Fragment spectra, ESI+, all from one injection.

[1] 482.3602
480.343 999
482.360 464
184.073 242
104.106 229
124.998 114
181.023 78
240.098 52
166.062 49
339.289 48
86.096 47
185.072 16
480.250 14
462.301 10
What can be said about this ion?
Likely the lipid LPC O-16:0 (C24H52NO6P, [M+H]+). Retention 520 s.

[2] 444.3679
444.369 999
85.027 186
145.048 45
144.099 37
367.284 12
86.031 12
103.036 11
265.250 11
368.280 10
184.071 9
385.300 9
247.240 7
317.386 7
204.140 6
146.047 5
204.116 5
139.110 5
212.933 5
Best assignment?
Formula candidates: C25H50NO5+ 0.60. Under C25H50NO5+: assigned ions: 265.250 C18H33O+, 145.048 C6H9O4+, 85.027 C4H5O2+. Retention 521 s.

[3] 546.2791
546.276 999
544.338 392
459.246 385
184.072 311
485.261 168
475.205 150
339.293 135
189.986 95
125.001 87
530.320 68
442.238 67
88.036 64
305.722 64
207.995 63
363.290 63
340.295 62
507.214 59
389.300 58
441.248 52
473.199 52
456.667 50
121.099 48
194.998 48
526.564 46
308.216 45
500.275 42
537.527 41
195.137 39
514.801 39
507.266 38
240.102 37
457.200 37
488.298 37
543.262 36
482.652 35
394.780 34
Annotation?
Ion formula probably C24H46NNaO9P+. Likely class: Glycerophospholipids. Retention 523 s.
Peak assignments: 189.986 = C3H6NNaO5P+ | 195.137 = C12H19O2+ | 240.102 = C15H14NO2+ | 308.216 = C16H31NNaO3+ | 389.300 = C23H42NaO3+ loss of CH4NO6P | 475.205 = C20H37NaO9P+ loss of C4H9N | 485.261 = C23H43NaO7P+ loss of CH3NO2 | 500.275 = C23H44NNaO7P+ loss of CH2O2 | 546.276 = C24H46NNaO9P+ (precursor)

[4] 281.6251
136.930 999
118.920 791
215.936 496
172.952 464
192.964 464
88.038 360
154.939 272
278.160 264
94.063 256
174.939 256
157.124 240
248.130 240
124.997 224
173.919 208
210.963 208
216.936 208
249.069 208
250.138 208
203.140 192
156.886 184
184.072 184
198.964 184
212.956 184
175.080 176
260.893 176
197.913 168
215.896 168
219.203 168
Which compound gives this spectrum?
Reads as inorganic or metal-containing ion. Retention 524 s.

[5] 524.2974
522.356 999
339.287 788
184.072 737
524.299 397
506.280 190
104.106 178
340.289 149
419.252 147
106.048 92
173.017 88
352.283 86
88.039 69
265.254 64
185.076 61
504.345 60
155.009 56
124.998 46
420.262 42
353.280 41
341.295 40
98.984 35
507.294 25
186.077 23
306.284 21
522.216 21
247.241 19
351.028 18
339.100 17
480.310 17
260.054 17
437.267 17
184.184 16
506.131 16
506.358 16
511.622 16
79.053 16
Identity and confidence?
The ion is C24H47NO9P+. Likely class: Glycerophospholipids. Retention 525 s.
Peak assignments: 88.039 = C3H6NO2+ | 104.106 = C5H14NO+ | 155.009 = C3H8O5P+ | 184.072 = C5H15NO4P+ | 339.287 = C21H39O3+ loss of C3H8NO6P | 352.283 = C21H38NO3+ loss of C3H9O6P | 353.280 = C18H42O4P+ loss of C6H5NO5 | 419.252 = C21H40O6P+ loss of C3H7NO3 | 524.299 = C24H47NO9P+ (precursor)

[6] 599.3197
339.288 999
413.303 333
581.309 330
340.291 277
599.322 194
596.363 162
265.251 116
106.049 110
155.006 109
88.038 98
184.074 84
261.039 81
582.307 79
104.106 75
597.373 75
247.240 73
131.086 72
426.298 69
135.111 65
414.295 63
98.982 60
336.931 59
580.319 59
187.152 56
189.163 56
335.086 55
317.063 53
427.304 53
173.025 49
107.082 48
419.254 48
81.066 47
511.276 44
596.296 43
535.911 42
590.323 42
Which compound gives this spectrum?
Ion formula probably C27H52O12P+. A better scan would help confirm this. Retention 526 s.

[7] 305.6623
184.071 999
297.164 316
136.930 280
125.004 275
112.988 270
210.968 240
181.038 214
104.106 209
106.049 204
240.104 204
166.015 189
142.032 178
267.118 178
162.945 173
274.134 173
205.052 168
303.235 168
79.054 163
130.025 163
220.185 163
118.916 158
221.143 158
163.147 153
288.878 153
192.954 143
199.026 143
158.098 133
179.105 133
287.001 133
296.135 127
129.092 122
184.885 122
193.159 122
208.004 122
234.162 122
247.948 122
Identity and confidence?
Fragments with one fitting formula: 104.106 C5H14NO+, 79.054 C6H7+. Retention 527 s.

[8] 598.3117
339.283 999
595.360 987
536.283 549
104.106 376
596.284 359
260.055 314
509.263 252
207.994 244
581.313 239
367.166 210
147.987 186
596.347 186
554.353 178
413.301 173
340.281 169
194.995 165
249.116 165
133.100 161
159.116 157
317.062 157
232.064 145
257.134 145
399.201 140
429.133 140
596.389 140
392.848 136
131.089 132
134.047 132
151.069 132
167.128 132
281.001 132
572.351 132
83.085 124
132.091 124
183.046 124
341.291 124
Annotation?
Fragments with one fitting formula: 159.116 C12H15+, 133.100 C10H13+, 104.106 C5H14NO+, 83.085 C6H11+. Retention 527 s.

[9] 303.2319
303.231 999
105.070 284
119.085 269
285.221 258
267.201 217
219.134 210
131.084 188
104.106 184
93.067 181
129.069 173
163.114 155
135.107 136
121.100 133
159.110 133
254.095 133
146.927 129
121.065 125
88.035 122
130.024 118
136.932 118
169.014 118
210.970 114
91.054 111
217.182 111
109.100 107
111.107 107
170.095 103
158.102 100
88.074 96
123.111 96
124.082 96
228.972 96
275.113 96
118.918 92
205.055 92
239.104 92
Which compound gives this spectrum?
The ion is C20H31O2+. Retention 528 s.

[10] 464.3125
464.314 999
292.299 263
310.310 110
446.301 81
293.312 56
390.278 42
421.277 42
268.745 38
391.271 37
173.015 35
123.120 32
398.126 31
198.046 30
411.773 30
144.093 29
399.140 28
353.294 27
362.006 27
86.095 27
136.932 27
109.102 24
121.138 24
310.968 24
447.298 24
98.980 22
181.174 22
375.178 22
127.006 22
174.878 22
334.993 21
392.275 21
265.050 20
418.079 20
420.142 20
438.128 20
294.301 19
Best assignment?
Ion C23H47NO6P+, likely [M+H]+ of C23H46NO6P; structure open. Likely class: Glycerophospholipids. Retention 531 s.
Peak assignments: 292.299 = C20H38N+ loss of C3H9O6P | 310.310 = C20H40NO+ loss of C3H7O5P | 446.301 = C23H45NO5P+ loss of H2O | 464.314 = C23H47NO6P+ (precursor)

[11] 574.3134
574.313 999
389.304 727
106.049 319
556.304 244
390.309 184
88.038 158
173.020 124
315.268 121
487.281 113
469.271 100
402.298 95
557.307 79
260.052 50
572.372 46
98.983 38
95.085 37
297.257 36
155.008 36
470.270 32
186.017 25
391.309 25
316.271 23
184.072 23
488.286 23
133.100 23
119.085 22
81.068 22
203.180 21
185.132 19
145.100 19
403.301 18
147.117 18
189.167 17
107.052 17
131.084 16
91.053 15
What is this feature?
A weak lead: LPS 22:4, C28H48NO9P, [M+H]+. Retention 531 s.
Peak assignments: 88.038 = C3H6NO2+ | 95.085 = C7H11+ | 98.983 = H4O4P+ | 106.049 = C3H8NO3+ | 173.020 = C3H10O6P+ | 260.052 = C6H15NO8P+ | 297.257 = C22H33+ | 315.268 = C22H35O+ | 389.304 = C25H41O3+ loss of C3H8NO6P | 402.298 = C25H40NO3+ loss of C3H9O6P | 469.271 = C25H42O6P+ loss of C3H7NO3 | 574.313 = C28H49NO9P+ (precursor)

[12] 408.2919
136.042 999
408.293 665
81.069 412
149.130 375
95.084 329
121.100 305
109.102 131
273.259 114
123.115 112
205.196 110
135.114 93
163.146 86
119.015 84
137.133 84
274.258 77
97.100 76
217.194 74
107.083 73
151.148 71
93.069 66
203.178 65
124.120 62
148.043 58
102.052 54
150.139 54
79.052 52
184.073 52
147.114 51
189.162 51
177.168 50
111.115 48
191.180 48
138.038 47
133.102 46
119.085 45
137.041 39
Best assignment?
Fragments with one fitting formula: 121.100 C9H13+, 97.100 C7H13+, 93.069 C7H9+, 81.069 C6H9+. Retention 535 s.

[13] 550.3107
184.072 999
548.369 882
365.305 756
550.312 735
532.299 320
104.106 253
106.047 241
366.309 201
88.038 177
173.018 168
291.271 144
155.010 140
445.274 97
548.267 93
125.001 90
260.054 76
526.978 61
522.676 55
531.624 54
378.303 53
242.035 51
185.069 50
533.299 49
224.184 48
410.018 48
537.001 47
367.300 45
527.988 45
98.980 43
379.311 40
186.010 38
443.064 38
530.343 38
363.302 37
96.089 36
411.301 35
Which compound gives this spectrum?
Ion formula probably C26H49NO9P+. A better scan would help confirm this. Retention 536 s.

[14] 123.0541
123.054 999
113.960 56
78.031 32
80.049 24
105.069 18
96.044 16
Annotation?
Ion C6H7N2O+, likely [M+H]+ of C6H6N2O; structure open. Retention 538 s.

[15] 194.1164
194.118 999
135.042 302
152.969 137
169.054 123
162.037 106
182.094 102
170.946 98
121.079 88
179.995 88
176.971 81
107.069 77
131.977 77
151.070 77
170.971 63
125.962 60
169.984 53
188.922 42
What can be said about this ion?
The ion is C11H16NO2+. A better scan would help confirm this. Retention 539 s.

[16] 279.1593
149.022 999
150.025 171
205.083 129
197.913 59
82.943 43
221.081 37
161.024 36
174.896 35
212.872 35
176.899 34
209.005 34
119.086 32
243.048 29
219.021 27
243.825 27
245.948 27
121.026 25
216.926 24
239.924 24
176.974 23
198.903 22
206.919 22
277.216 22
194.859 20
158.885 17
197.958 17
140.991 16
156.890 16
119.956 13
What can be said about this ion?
[M+H]+ of C16H22O4; a weak lead is Dibutyl phthalate, CCCCOC(=O)c1ccccc1C(=O)OCCCC or something close to it. Likely class: Benzene and substituted derivatives. Retention 540 s.
Candidates for C16H22O4 [M+H]+, with the chance of each: Dibutyl phthalate, CCCCOC(=O)c1ccccc1C(=O)OCCCC (0.26) | Butyl isobutyl phthalate, CCCCOC(=O)c1ccccc1C(=O)OCC(C)C (0.10) | Diisobutyl phthalate, CC(C)COC(=O)c1ccccc1C(=O)OCC(C)C (0.07) | Octyl hydrogen phthalate, CCCCCCCCOC(=O)c1ccccc1C(=O)O (0.03) | something else (0.54)
Peak assignments: 149.022 = C8H5O3+ loss of C8H18O

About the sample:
Source: Mus musculus
Acquired on: maXis
Sample: health: autism spectrum disorder model
Project: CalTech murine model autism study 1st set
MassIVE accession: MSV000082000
